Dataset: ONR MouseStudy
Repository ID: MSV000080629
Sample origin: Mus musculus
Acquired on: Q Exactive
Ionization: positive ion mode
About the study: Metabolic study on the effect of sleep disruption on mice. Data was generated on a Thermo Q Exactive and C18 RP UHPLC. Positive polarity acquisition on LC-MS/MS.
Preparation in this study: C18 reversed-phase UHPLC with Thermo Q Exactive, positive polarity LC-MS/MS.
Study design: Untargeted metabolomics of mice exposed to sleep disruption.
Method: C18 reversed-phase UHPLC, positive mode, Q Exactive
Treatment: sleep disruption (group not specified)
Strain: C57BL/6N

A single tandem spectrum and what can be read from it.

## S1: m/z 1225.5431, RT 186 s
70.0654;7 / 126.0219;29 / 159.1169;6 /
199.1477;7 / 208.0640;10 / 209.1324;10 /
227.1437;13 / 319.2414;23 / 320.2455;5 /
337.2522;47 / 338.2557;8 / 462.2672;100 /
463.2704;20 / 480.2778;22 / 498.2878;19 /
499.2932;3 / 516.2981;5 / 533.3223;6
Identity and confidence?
Fragments with one fitting formula: 159.1169 C12H15+, 70.0654 C4H8N+.
